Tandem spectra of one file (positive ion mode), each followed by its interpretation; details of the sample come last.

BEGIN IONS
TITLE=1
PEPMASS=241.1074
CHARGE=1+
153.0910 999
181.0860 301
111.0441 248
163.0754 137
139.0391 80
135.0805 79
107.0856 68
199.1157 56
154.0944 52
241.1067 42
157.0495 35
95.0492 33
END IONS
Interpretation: C12H17O5+; most likely C12H16O5 as [M+H]+. No structure assigned. RT 4.5 min.
Peaks: m/z 107.0856 C8H11+ (C4H6O5 lost); m/z 111.0441 C6H7O2+ (C6H10O3 lost); m/z 135.0805 C9H11O+ (C3H6O4 lost); m/z 139.0391 C7H7O3+ (C5H10O2 lost); m/z 153.0910 C9H13O2+ (C3H4O3 lost); m/z 163.0754 C10H11O2+ (C2H6O3 lost); m/z 181.0860 C10H13O3+ (C2H4O2 lost); m/z 241.1067 precursor

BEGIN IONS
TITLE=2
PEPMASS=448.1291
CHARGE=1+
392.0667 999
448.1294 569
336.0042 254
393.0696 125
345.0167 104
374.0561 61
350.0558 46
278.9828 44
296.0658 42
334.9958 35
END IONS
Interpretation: Likely metal adduct ion. RT 4.5 min.

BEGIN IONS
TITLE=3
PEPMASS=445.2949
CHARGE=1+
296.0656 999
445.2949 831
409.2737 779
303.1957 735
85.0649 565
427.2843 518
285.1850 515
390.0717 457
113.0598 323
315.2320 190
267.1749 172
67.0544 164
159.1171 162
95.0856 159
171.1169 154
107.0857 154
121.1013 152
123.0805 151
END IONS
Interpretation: C27H41O5+; most likely C27H40O5 as [M+H]+. No structure assigned. RT 4.5 min.
Peaks: m/z 67.0544 C5H7+; m/z 85.0649 C5H9O+; m/z 95.0856 C7H11+; m/z 107.0857 C8H11+; m/z 113.0598 C6H9O2+; m/z 123.0805 C8H11O+; m/z 159.1171 C12H15+; m/z 171.1169 C13H15+; m/z 267.1749 C19H23O+ (C8H18O4 lost); m/z 285.1850 C19H25O2+ (C8H16O3 lost); m/z 303.1957 C19H27O3+ (C8H14O2 lost); m/z 315.2320 C21H31O2+ (C6H10O3 lost); m/z 409.2737 C27H37O3+ (2 H2O lost); m/z 427.2843 C27H39O4+ (H2O lost); m/z 445.2949 precursor

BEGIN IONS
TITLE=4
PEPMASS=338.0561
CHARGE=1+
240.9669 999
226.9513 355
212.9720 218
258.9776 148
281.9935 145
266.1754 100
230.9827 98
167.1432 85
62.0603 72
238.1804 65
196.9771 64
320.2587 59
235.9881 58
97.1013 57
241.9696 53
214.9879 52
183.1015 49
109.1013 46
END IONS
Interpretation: Likely inorganic or metal-containing ion. A better scan would help confirm this. RT 4.5 min.

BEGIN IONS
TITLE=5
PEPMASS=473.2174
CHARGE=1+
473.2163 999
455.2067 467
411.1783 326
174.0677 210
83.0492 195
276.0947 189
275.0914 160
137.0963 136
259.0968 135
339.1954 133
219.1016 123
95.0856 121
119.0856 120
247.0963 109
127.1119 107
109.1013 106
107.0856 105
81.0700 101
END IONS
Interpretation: C26H33O8+; most likely C26H32O8 as [M+H]+. No structure assigned. RT 4.6 min.
Peaks: m/z 81.0700 C6H9+; m/z 83.0492 C5H7O+; m/z 95.0856 C7H11+; m/z 107.0856 C8H11+; m/z 109.1013 C8H13+; m/z 119.0856 C9H11+; m/z 127.1119 C8H15O+; m/z 137.0963 C9H13O+; m/z 174.0677 C11H10O2+•; m/z 219.1016 C13H15O3+; m/z 247.0963 C14H15O4+; m/z 259.0968 C15H15O4+; m/z 275.0914 C15H15O5+ (C11H18O3 lost); m/z 339.1954 C22H27O3+ (C4H6O5 lost); m/z 455.2067 C26H31O7+ (H2O lost); m/z 473.2163 precursor

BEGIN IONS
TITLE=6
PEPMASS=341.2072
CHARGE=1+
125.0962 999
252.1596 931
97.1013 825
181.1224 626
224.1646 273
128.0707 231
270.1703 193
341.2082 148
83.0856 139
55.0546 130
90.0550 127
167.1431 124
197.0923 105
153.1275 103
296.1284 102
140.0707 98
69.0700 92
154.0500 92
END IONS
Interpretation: Tentative composition C17H29N2O5+. RT 4.6 min.
Peaks: m/z 55.0546 C4H7+; m/z 69.0700 C5H9+; m/z 83.0856 C6H11+; m/z 90.0550 C3H8NO2+; m/z 97.1013 C7H13+; m/z 125.0962 C8H13O+; m/z 128.0707 C6H10NO2+; m/z 140.0707 C7H10NO2+; m/z 153.1275 C10H17O+ (C7H12N2O4 lost); m/z 154.0500 C7H8NO3+ (C10H21NO2 lost); m/z 167.1431 C11H19O+ (C6H10N2O4 lost); m/z 181.1224 C11H17O2+ (C6H12N2O3 lost); m/z 197.0923 C9H13N2O3+ (C8H16O2 lost); m/z 224.1646 C13H22NO2+ (C4H7NO3 lost); m/z 252.1596 C14H22NO3+ (C3H7NO2 lost); m/z 270.1703 C14H24NO4+ (C3H5NO lost); m/z 341.2082 precursor

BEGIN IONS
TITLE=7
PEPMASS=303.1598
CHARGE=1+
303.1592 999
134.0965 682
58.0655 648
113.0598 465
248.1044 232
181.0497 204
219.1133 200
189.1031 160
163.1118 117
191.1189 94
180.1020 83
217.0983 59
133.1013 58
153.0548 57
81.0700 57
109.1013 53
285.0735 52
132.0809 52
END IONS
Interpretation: Ion formula C18H23O4+; adduct and structure open. A better scan would help confirm this. RT 4.6 min.

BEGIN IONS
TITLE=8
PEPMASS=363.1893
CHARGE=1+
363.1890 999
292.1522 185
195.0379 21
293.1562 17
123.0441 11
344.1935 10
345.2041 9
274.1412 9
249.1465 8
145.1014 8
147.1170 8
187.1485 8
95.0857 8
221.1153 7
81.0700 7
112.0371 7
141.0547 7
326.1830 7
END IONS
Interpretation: C17H28N2NaO5+; most likely C17H28N2O5 as [M+Na]+. No structure assigned. Class: Carboxylic acids and derivatives. RT 4.6 min.
Possible structures for C17H28N2O5 [M+Na]+ (probability): 14% CCCCCCC=CC=C(CCCC(=O)NC(C)C(=O)O)[N+](=O)[O-] (in silico); 3% CC(NC(=O)C(N)CC(=O)OC1C2(C)CCC(C2)C1(C)C)C(=O)O; 83% other
Peaks: m/z 95.0857 C7H11+; m/z 123.0441 C7H7O2+; m/z 145.1014 C11H13+; m/z 147.1170 C11H15+; m/z 187.1485 C14H19+ (C3H9N2NaO5 lost); m/z 195.0379 C6H8N2NaO4+ (C11H20O lost); m/z 249.1465 C13H22NaO3+ (C4H6N2O2 lost); m/z 274.1412 C14H21NNaO3+ (C3H7NO2 lost); m/z 292.1522 C14H23NNaO4+ (C3H5NO lost); m/z 363.1890 precursor

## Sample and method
Sample origin: Alternaria
Mass spectrometer: Q Exactive
Preparation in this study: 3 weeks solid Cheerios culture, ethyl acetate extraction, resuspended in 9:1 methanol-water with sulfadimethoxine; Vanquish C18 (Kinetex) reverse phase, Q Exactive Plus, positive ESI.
Time: 3 weeks
Material: fungal culture extract
Extract: ethyl acetate
Method: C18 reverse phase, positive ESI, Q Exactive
Study: Chemical and Genetic Fungal Diversity
MassIVE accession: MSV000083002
